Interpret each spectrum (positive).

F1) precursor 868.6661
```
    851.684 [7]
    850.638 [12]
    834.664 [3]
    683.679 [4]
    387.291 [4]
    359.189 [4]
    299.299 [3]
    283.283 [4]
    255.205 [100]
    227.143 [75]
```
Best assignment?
Tentative composition C46H94NO13+. This scan alone may not settle the call. Some main peaks are unassigned, so the spectrum may be mixed. Retention time: 44.3 min.

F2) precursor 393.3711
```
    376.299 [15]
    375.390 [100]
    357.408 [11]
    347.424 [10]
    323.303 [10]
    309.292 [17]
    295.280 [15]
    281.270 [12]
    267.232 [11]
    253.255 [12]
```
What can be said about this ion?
Tentative composition C26H49O2+. This scan alone may not settle the call. Some main peaks are unassigned, so the spectrum may be mixed. Retention time: 44.4 min.

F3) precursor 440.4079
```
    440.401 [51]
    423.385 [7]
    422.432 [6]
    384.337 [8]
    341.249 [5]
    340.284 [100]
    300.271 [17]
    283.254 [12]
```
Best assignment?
Candidate ion formulas, none certain: C27H54NO3+ 0.68. The first would be C27H53NO3 as [M+H]+. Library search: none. Retention time: 44.5 min.

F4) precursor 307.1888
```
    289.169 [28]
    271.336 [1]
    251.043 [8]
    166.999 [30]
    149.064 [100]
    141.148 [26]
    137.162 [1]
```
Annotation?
Composition C18H27O4+; not identified further. This scan alone may not settle the call. Some main peaks are unassigned, so the spectrum may be mixed. Retention time: 44.5 min.

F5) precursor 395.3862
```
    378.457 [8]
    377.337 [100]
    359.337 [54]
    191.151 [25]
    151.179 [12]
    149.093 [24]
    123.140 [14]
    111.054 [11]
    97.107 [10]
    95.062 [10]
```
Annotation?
Composition C26H51O2+; not identified further. This scan alone may not settle the call. Some main peaks are unassigned, so the spectrum may be mixed. Retention time: 44.6 min.

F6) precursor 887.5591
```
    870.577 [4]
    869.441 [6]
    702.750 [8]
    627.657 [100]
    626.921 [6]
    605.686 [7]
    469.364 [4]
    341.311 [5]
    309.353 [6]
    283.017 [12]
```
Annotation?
Composition C45H85NaO13P+; not identified further. This scan alone may not settle the call. Some main peaks are unassigned, so the spectrum may be mixed. Retention time: 44.6 min.

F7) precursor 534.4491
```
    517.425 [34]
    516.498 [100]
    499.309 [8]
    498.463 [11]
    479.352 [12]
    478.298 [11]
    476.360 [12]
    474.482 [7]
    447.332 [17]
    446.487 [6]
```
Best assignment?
Tentative composition C33H60NO4+. Retention time: 44.9 min.

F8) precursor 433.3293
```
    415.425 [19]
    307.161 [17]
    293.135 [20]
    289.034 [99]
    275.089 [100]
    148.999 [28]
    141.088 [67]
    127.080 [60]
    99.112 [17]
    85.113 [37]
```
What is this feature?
Composition C27H45O4+; not identified further. This scan alone may not settle the call. Some main peaks are unassigned, so the spectrum may be mixed. Retention time: 45.2 min.

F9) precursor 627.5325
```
    627.531 [45] (precursor)
    341.304 [80] (C21H41O3+)
    314.341 [100]
    203.179 [15] (C15H23+)
    133.101 [13] (C10H13+)
    119.085 [15] (C9H11+)
    109.101 [16] (C8H13+)
    105.069 [12] (C8H9+)
    95.085 [24] (C7H11+)
    91.054 [13] (C7H7+)
```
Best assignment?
Composition C41H71O4+; not identified further. Class: Glycerolipids. Retention time: 45.2 min.

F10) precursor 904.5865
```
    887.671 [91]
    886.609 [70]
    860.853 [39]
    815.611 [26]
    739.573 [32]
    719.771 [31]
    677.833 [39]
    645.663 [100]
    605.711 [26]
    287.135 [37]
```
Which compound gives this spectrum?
Tentative composition C47H87NO13P+. This scan alone may not settle the call. Some main peaks are unassigned, so the spectrum may be mixed. Retention time: 45.2 min.

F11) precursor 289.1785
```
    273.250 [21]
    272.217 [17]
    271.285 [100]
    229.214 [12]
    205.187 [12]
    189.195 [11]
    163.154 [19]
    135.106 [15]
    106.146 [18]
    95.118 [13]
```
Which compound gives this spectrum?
Tentative composition C18H25O3+. This scan alone may not settle the call. Some main peaks are unassigned, so the spectrum may be mixed. Retention time: 45.3 min.

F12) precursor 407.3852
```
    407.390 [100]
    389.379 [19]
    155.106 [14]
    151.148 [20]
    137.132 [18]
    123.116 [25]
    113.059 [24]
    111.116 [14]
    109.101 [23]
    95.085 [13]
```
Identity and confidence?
Candidate ion formulas, none certain: C27H51O2+ 0.65. Under C27H51O2+: peaks explained: 155.106 C9H15O2+, 151.148 C11H19+, 137.132 C10H17+, 123.116 C9H15+, 113.059 C6H9O2+, 111.116 C8H15+, 109.101 C8H13+, 95.085 C7H11+. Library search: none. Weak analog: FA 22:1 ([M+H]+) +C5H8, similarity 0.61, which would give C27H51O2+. Retention time: 45.4 min.

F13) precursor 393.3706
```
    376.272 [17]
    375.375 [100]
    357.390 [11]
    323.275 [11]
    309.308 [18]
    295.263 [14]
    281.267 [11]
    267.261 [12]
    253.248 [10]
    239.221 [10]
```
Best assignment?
Tentative composition C26H49O2+. This scan alone may not settle the call. Some main peaks are unassigned, so the spectrum may be mixed. Retention time: 45.5 min.

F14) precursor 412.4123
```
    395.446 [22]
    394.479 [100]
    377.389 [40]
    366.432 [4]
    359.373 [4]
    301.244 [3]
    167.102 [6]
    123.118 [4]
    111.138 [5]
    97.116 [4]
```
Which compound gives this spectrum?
Tentative composition C26H54NO2+. Some main peaks are unassigned, so the spectrum may be mixed. Retention time: 45.7 min.

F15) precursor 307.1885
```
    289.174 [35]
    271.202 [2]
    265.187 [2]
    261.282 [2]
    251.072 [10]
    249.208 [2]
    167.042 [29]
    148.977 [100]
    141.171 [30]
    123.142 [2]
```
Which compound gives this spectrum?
Composition C18H27O4+; not identified further. This scan alone may not settle the call. Some main peaks are unassigned, so the spectrum may be mixed. Retention time: 45.7 min.

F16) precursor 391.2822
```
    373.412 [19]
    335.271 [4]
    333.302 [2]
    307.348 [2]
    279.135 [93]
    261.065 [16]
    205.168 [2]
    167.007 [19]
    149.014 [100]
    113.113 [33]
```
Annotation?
Composition C24H39O4+; not identified further. This scan alone may not settle the call. Some main peaks are unassigned, so the spectrum may be mixed. Retention time: 45.9 min.

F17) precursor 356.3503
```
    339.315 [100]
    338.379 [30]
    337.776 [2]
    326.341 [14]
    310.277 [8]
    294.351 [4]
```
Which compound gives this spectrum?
Tentative composition C22H46NO2+. Retention time: 45.9 min.

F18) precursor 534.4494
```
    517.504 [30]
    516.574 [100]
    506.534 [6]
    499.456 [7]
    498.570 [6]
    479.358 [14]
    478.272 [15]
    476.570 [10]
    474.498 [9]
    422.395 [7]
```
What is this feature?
Tentative composition C33H60NO4+. This scan alone may not settle the call. Some main peaks are unassigned, so the spectrum may be mixed. Retention time: 46.0 min.

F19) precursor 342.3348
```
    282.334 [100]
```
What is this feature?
Composition C21H44NO2+; not identified further. This scan alone may not settle the call. Retention time: 46.1 min.

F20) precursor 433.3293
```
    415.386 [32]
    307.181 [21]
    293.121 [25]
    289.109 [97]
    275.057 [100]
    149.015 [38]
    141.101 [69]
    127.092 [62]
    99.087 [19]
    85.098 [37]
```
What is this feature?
Composition C27H45O4+; not identified further. This scan alone may not settle the call. Some main peaks are unassigned, so the spectrum may be mixed. Retention time: 46.2 min.

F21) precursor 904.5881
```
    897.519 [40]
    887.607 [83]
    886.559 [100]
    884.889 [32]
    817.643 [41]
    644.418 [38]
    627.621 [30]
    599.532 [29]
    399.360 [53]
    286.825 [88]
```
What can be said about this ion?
Tentative composition C47H87NO13P+. Retention time: 46.2 min.

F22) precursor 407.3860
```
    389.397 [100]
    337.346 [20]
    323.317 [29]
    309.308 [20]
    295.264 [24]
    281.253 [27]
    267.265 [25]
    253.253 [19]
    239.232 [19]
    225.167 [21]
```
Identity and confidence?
Composition C27H51O2+; not identified further. This scan alone may not settle the call. Some main peaks are unassigned, so the spectrum may be mixed. Retention time: 46.3 min.

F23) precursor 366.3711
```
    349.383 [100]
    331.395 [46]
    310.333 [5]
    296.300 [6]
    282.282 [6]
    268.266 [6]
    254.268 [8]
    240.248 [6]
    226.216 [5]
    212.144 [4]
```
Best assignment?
Composition C24H48NO+; not identified further. This scan alone may not settle the call. Some main peaks are unassigned, so the spectrum may be mixed. Retention time: 46.4 min.

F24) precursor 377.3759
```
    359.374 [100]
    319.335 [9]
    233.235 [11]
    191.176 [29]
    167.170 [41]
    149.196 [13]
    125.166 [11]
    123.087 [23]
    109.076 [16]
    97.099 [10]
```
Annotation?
Tentative composition C26H49O+. This scan alone may not settle the call. Some main peaks are unassigned, so the spectrum may be mixed. Retention time: 46.5 min.

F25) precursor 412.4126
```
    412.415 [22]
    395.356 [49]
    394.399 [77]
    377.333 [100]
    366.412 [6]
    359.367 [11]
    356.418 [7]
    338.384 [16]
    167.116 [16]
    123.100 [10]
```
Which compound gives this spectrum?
Tentative composition C26H54NO2+. Some main peaks are unassigned, so the spectrum may be mixed. Retention time: 46.6 min.

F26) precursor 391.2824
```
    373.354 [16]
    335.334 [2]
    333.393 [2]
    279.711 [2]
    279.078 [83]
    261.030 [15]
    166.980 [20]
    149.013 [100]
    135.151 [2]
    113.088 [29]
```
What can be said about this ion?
Tentative composition C24H39O4+. This scan alone may not settle the call. Some main peaks are unassigned, so the spectrum may be mixed. Retention time: 46.9 min.

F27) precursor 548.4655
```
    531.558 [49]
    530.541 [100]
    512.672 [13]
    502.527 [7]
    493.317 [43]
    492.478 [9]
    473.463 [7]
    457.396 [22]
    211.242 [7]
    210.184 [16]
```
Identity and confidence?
Tentative composition C34H62NO4+. This scan alone may not settle the call. Some main peaks are unassigned, so the spectrum may be mixed. Retention time: 47.1 min.

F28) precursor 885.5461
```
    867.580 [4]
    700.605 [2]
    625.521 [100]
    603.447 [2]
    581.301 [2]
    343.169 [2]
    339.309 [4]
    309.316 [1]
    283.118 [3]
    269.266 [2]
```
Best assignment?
Composition C47H82O13P+; not identified further. This scan alone may not settle the call. Retention time: 47.1 min.

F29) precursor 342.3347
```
    282.315 [100] (C19H40N+ (loss of C2H4O2))
    116.106 [6] (C6H14NO+)
    102.091 [15] (C5H12NO+)
```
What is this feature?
Likely formula C21H43NO2 ([M+H]+, ion C21H44NO2+). Retention time: 47.2 min.
Ranked candidates for C21H43NO2 [M+H]+: 3-(octadecylamino)propanoic acid, CCCCCCCCCCCCCCCCCCNCCC(=O)O (0.43); other (0.57)

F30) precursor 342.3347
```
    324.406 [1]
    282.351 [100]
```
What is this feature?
Composition C21H44NO2+; not identified further. This scan alone may not settle the call. Some main peaks are unassigned, so the spectrum may be mixed. Retention time: 47.2 min.

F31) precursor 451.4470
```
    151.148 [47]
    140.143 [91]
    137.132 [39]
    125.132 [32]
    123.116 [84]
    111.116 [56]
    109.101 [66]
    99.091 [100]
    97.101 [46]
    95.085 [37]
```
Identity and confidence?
By mass alone: 151.148 C11H19+, 140.143 C9H18N+, 137.132 C10H17+, 125.132 C9H17+, 123.116 C9H15+, 111.116 C8H15+, 109.101 C8H13+, 99.091 C5H11N2+, 97.101 C7H13+, 95.085 C7H11+. Formula: undetermined. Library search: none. Retention time: 47.2 min.

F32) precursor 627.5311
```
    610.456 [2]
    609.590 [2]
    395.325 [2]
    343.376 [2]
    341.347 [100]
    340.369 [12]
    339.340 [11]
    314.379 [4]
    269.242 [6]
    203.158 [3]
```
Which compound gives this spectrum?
Composition C41H71O4+; not identified further. This scan alone may not settle the call. Some main peaks are unassigned, so the spectrum may be mixed. Retention time: 47.2 min.

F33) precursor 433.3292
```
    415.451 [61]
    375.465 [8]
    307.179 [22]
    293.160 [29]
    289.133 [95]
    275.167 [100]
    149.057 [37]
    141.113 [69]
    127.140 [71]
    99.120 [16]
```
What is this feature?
Composition C27H45O4+; not identified further. This scan alone may not settle the call. Some main peaks are unassigned, so the spectrum may be mixed. Retention time: 47.3 min.

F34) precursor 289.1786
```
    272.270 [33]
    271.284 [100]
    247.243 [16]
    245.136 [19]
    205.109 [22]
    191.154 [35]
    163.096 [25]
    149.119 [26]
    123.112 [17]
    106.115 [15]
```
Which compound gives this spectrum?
Tentative composition C18H25O3+. This scan alone may not settle the call. Some main peaks are unassigned, so the spectrum may be mixed. Retention time: 47.5 min.

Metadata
Sample origin: Homo sapiens
MS platform: LTQ Orbitrap Velos
Study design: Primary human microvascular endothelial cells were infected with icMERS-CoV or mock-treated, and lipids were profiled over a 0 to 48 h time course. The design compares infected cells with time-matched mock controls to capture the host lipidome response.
Sample metadata: treatment: icMERS-CoV infection; material: primary human microvascular endothelial cells; time: 24 h; extract: MPLEx chloroform phase (lipids); method: lipidomics, positive mode, HSS T3 column, LTQ Orbitrap Velos
Study: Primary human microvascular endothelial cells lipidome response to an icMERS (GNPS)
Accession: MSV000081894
